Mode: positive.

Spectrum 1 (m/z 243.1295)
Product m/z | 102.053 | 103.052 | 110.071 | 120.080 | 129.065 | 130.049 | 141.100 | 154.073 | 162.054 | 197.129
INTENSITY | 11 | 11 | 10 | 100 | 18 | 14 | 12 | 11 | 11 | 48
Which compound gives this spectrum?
Likely formula C11H18N2O4 ([M+H]+, ion C11H19N2O4+). A better scan would help confirm this. Observed at 3.5 min.
Fragment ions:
102.053: C4H8NO2+ (loss of C7H11NO2)
129.065: C5H9N2O2+ (loss of C6H10O2)
130.049: C5H8NO3+ (loss of C6H11NO)
141.100: C7H13N2O+ (loss of C4H6O3)
162.054: C9H8NO2+ (loss of C2H11NO2)
197.129: C10H17N2O2+ (loss of CH2O2)
Possible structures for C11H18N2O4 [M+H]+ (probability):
Pyroglutamylleucine, CC(C)CC(NC(=O)C1CCC(=O)N1)C(=O)O: 0.08
CC(C)CC1NC(=O)C(CCC(=O)O)NC1=O: 0.04
none of these: 0.88

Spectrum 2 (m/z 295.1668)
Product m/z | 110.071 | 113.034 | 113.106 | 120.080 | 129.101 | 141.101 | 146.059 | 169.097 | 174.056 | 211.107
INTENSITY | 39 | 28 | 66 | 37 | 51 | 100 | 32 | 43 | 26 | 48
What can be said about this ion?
Tentative composition C15H23N2O4+. The call may need more than this one scan. Observed at 3.5 min.
Fragment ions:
113.034: C4H5N2O2+ (loss of C11H18O2)
113.106: C6H13N2+ (loss of C9H10O4)
129.101: C6H13N2O+ (loss of C9H10O3)
141.101: C7H13N2O+ (loss of C8H10O3)
146.059: C9H8NO+ (loss of C6H15NO3)
169.097: C8H13N2O2+ (loss of C7H10O2)
211.107: C10H15N2O3+ (loss of C5H8O)

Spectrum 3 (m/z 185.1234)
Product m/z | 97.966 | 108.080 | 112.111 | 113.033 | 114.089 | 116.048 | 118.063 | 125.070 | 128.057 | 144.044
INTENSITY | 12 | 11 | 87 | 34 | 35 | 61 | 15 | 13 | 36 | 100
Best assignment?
Small ions: 112.111 C7H14N+. Observed at 3.5 min.

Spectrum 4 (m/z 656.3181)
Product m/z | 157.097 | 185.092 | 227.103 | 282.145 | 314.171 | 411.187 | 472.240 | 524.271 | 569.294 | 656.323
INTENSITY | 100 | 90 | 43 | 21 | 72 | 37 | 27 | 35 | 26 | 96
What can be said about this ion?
[M+H]+ of C28H45N7O11; a weak lead is CCC(C)C(NC(=O)C(CCC(=O)O)NC(=O)C1CCCN1C(=O)C1CCCN1C(=O)C(N)CO)C(=O)NC(CC(N)=O)C(=O)O or something close to it. Likely class: Polypeptides. Observed at 3.5 min.
Fragment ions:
157.097: C7H13N2O2+
185.092: C8H13N2O3+
524.271: C24H38N5O8+ (loss of C4H8N2O3)
569.294: C25H41N6O9+ (loss of C3H5NO2)
656.323: precursor
Possible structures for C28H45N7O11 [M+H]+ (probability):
CCC(C)C(NC(=O)C(CCC(=O)O)NC(=O)C1CCCN1C(=O)C1CCCN1C(=O)C(N)CO)C(=O)NC(CC(N)=O)C(=O)O: 0.20
none of these: 0.80

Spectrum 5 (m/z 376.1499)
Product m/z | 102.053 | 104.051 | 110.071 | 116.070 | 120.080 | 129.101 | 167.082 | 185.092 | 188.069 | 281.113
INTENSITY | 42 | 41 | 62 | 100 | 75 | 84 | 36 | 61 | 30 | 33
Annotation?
Likely formula C15H25N3O6S ([M+H]+, ion C15H26N3O6S+). A better scan would help confirm this. Observed at 3.6 min.
Fragment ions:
102.053: C4H8NO2+
104.051: C4H10NS+
110.071: C5H8N3+
116.070: C5H10NO2+
129.101: C6H13N2O+
167.082: C8H11N2O2+
185.092: C8H13N2O3+ (loss of C7H13NO3S)
188.069: C11H10NO2+ (loss of C4H16N2O4S)
Possible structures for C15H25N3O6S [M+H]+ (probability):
Glu-Met-Pro, CSCCC(NC(=O)C(N)CCC(=O)O)C(=O)N1CCCC1C(=O)O: 0.31
none of these: 0.69

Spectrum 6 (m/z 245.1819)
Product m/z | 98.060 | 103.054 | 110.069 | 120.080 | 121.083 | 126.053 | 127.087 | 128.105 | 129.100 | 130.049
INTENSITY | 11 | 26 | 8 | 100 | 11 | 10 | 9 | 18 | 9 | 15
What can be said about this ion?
Ranked ion formulas (unconfirmed): C12H25N2O3+ (score 0.15, explains 74%). Observed at 3.7 min.

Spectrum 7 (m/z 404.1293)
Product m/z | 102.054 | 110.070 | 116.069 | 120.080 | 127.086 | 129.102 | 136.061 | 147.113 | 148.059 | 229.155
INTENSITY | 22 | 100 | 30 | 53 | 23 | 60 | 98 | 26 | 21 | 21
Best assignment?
Small ions: 116.069 C5H10NO2+, 102.054 C4H8NO2+. Ranked ion formulas (unconfirmed): C15H22N3O10+ (score 0.14, explains 96%). Observed at 3.7 min.

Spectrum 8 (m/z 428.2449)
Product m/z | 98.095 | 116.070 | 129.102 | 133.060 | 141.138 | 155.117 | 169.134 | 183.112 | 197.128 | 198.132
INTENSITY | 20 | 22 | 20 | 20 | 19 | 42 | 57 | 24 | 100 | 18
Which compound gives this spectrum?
Likely formula C19H33N5O6 ([M+H]+, ion C19H34N5O6+). A better scan would help confirm this. Observed at 3.7 min.
Fragment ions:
98.095: C6H12N+
116.070: C5H10NO2+
129.102: C6H13N2O+
133.060: C4H9N2O3+
141.138: C8H17N2+
155.117: C8H15N2O+
169.134: C9H17N2O+
183.112: C9H15N2O2+
197.128: C10H17N2O2+

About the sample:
Sample origin: Photorhabdus or Xenorhabdus
Acquired on: impact
Preparation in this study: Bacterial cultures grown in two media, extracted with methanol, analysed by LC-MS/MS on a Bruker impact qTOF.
Method: Bruker impact qTOF LC-MS/MS
Material: bacterial culture extract
Extract: methanol
Title: PhotoXeno Thai screen
Accession: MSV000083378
